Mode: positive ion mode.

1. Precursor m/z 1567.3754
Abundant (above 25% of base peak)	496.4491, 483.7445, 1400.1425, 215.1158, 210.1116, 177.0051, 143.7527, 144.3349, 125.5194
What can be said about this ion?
Ion formula probably C98H184NO12+. Another ion of the same compound would help confirm this. Much of the strong signal is not assigned to this ion. Observed at 19.7 min. Energy setting: 27.5.

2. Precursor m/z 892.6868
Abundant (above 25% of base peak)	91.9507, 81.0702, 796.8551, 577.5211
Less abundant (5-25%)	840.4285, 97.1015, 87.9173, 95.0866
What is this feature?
Small ions: 97.1015 C7H13+, 95.0866 C7H11+, 81.0702 C6H9+. Observed at 19.9 min. Energy setting: 27.5.

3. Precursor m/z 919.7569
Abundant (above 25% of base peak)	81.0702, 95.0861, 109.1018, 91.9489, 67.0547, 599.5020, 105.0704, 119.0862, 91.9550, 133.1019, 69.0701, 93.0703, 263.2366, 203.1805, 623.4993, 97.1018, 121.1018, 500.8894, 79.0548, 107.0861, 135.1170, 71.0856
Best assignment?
Ion formula probably C59H100NO6+. Observed at 19.8 min. Energy setting: 27.5.

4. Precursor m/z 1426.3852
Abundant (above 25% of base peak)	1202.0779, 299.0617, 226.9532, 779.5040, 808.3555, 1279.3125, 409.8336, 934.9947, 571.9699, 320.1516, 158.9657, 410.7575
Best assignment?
Likely siloxane background ion. This scan alone may not settle the call. Observed at 19.6 min. Energy setting: 27.5.

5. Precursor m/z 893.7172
Abundant (above 25% of base peak)	893.7224 [C55H98NaO7+ precursor]
Less abundant (5-25%)	613.4875 [C39H65O5+], 637.4803 [C39H66NaO5+], 91.9537, 158.9653, 319.2261, 90.9770, 95.0856 [C7H11+], 522.7872, 397.8503, 736.6396, 104.9247
Best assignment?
Ion formula probably C55H98NaO7+. Observed at 17.7 min. Energy setting: 27.5.

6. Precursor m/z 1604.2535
Abundant (above 25% of base peak)	184.0739 [C5H15NO4P+]
Less abundant (5-25%)	185.0765, 627.5320, 146.9821, 751.5255
Low abundance (below 5%)	1066.4775, 937.6333, 198.0894, 124.9998, 304.6646, 243.9650, 118.5479
Best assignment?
[2M+H]+ of PC 37:1, C45H88NO8P. Another ion of the same compound would help confirm this. Observed at 13.0 min. Energy setting: 27.5.

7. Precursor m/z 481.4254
Abundant (above 25% of base peak)	91.9526, 481.4285 [C30H57O4+ precursor], 95.0863 [C7H11+], 57.0705 [C4H9+], 71.0861 [C5H11+], 85.1019 [C6H13+], 109.1019 [C8H13+], 83.0859 [C6H11+], 81.0706 [C6H9+], 123.1176 [C9H15+], 67.0547 [C5H7+], 409.2837, 417.9152
Identity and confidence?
Ion formula C30H57O4+; adduct and structure open. Class: Glycerolipids. Observed at 18.2 min. Energy setting: 27.5.

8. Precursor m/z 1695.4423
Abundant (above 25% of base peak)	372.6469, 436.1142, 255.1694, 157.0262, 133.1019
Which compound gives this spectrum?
Ion formula probably C108H192NO12+. Another ion of the same compound would help confirm this. Much of the strong signal is not assigned to this ion. Observed at 19.7 min. Energy setting: 27.5.

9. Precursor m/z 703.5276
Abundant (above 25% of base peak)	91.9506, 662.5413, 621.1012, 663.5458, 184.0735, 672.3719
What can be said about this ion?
Ion formula C41H76KO6+; adduct and structure open. Another ion of the same compound would help confirm this. Much of the strong signal is not assigned to this ion. Observed at 16.6 min. Energy setting: 27.5.

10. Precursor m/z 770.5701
Abundant (above 25% of base peak)	91.9492, 184.0739 [C5H15NO4P+], 341.3057 [C21H41O3+], 629.5527 [C41H73O4+], 91.9556
Less abundant (5-25%)	507.1964, 95.0860 [C7H11+], 507.2757, 71.0858 [C5H11+], 438.7065, 85.9770, 57.0702 [C4H9+], 534.2270, 93.0703 [C7H9+], 312.2782, 64.0118
What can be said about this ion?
Ion formula C43H81NO8P+; adduct and structure open. Class: Glycerophospholipids. Observed at 13.1 min. Energy setting: 27.5.

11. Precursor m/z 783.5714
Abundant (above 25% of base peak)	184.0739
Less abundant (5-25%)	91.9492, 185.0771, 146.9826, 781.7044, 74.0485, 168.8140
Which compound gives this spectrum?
Likely the lipid PC 36:4 (C44H80NO8P, [M+H]+). The selected precursor is its M+1 isotope peak. Observed at 14.8 min. Energy setting: 27.5.

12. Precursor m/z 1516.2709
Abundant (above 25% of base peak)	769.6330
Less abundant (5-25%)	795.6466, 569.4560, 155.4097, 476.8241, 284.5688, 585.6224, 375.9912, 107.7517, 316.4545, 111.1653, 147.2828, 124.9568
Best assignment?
Ion formula probably C94H172NaO12+. Another ion of the same compound would help confirm this. Much of the strong signal is not assigned to this ion. Observed at 18.9 min. Energy setting: 27.5.

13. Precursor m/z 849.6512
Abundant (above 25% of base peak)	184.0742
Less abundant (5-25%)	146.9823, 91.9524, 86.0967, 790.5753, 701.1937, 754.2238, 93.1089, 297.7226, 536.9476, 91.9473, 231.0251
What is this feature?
A weak lead: PC O-42:6, C50H90NO7P, [M+H]+. The selected precursor is its M+1 isotope peak. Observed at 15.0 min. Energy setting: 27.5.

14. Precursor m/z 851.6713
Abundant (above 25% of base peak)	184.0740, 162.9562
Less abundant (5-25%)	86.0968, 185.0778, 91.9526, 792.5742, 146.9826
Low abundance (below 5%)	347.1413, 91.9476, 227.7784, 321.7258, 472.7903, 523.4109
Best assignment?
Likely the lipid PC O-42:5 (C50H92NO7P, [M+H]+). The selected precursor is its M+1 isotope peak. The spectrum may be mixed. Observed at 15.0 min. Energy setting: 27.5.

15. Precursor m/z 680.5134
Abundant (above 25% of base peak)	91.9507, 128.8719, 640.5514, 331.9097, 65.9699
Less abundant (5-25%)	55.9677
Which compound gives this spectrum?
Likely inorganic or metal-containing ion. Observed at 16.4 min. Energy setting: 27.5.

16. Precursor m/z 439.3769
Abundant (above 25% of base peak)	95.0859 [C7H11+], 57.0704 [C4H9+], 109.1016 [C8H13+], 183.1750 [C12H23O+], 71.0858 [C5H11+], 439.3795 [C27H51O4+ precursor], 85.1015 [C6H13+], 83.0858 [C6H11+], 81.0702 [C6H9+]
Less abundant (5-25%)	123.1172 [C9H15+], 67.0546 [C5H7+], 97.1015 [C7H13+], 165.1642 [C12H21+], 69.0702 [C5H9+], 55.0547 [C4H7+]
Low abundance (below 5%)	99.1175, 85.0650, 91.9538
Identity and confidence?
Ion formula C27H51O4+; adduct and structure open. Class: Glycerolipids. Observed at 18.6 min. Energy setting: 27.5.

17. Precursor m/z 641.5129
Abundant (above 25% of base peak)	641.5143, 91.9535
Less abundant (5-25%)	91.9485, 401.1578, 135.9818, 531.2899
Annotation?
Likely inorganic or metal-containing ion. Observed at 14.0 min. Energy setting: 27.5.

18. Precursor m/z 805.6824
Abundant (above 25% of base peak)	184.0741 [C5H15NO4P+]
Less abundant (5-25%)	91.9516
Low abundance (below 5%)	86.0970 [C5H12N+], 185.0774, 513.3199, 393.2750, 222.8885, 676.0384, 271.9123, 122.8653, 72.0046
What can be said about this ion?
Ion formula probably C45H94N2O7P+. Observed at 14.1 min. Energy setting: 27.5.

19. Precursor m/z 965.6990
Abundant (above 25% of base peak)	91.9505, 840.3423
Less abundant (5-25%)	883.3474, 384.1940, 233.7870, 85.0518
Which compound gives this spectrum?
Ion formula C61H98KO6+; adduct and structure open. Another ion of the same compound would help confirm this. Much of the strong signal is not assigned to this ion. Observed at 19.3 min. Energy setting: 27.5.

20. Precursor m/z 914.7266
Abundant (above 25% of base peak)	603.5367, 914.7388, 264.2706 [C18H34N+], 91.9539, 262.2530, 91.9478, 109.1018 [C8H13+]
Less abundant (5-25%)	735.2684, 81.0702 [C6H9+], 572.3173, 222.9421, 742.4393, 283.7013, 79.0542 [C6H7+], 97.1017 [C7H13+], 534.6494, 95.0858 [C7H11+], 84.1013
Identity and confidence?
Ion formula probably C57H97NNaO6+. Another ion of the same compound would help confirm this. The spectrum may be mixed. Observed at 20.0 min. Energy setting: 27.5.

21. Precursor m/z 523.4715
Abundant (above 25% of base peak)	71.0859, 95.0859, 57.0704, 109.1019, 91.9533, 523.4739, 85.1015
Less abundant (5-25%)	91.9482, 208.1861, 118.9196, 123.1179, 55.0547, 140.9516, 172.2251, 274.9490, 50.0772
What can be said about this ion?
Formula candidates: C33H63O4+, score 0.74. Top candidate: [M+H]+ of C33H62O4. Assuming C33H63O4+: assigned ions: 123.1179 C9H15+, 109.1019 C8H13+, 95.0859 C7H11+, 85.1015 C6H13+, 71.0859 C5H11+, 57.0704 C4H9+, 55.0547 C4H7+. Observed at 17.9 min. Energy setting: 27.5.

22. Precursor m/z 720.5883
Abundant (above 25% of base peak)	184.0740 [C5H15NO4P+]
Less abundant (5-25%)	91.9536
Low abundance (below 5%)	79.9029, 63.0844
What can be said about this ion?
Ion formula C40H83NO7P+; adduct and structure open. Class: Glycerophospholipids. Observed at 12.9 min. Energy setting: 27.5.

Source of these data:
MS platform: Thermo Q Exactive Orbitrap
Study design: Mice on different diets (control, high-fat diet, linoleic acid-enriched diet) were treated with dimethyl fumarate or vehicle in an EAE model of multiple sclerosis. Plasma lipidomics tests how diet changes the response to dimethyl fumarate.
Run type: pooled QC
Sample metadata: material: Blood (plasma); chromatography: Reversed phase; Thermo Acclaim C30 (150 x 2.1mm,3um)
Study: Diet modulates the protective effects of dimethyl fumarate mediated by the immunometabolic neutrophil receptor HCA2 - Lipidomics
